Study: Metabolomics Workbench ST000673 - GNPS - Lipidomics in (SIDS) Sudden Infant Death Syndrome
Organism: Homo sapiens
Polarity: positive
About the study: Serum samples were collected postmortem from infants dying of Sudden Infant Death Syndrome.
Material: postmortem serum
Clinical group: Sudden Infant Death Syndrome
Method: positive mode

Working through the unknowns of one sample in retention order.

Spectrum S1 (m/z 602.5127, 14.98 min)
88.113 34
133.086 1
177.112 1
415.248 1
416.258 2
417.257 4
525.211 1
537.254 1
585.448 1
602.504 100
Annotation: By mass alone: 88.113 C5H14N+. Formula candidates: C38H68NO4+, score 0.37.

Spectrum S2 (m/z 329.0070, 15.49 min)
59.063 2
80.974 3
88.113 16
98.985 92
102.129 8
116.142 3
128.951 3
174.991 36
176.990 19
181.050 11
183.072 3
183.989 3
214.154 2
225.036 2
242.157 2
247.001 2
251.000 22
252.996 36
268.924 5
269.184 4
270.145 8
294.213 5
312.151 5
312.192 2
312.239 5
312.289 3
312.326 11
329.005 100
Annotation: By mass alone: 102.129 C6H16N+, 88.113 C5H14N+.

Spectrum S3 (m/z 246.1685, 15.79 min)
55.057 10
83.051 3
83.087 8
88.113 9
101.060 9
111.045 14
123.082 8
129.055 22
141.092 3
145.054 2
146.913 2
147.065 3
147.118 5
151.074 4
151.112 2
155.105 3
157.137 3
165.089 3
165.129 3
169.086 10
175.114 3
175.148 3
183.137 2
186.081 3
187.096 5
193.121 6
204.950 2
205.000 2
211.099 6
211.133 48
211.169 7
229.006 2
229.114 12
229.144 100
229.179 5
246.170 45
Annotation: Best ion formula, uncertain: C12H24NO4+. (p = 0.79).
Assigned peaks: 246.170: precursor; 229.144: C12H21O4+ (loss of NH3); 211.133: C12H19O3+ (loss of H2O + NH3); 193.121: C12H17O2+ (loss of 2 H2O + NH3); 187.096: C9H15O4+ (loss of C3H9N); 169.086: C9H13O3+ (loss of C3H11NO); 147.118: C11H15+ (loss of CH9NO4); 129.055: C6H9O3+; 123.082: C8H11O+; 111.045: C6H7O2+; 101.060: C5H9O2+; 88.113: C5H14N+; 83.087: C6H11+
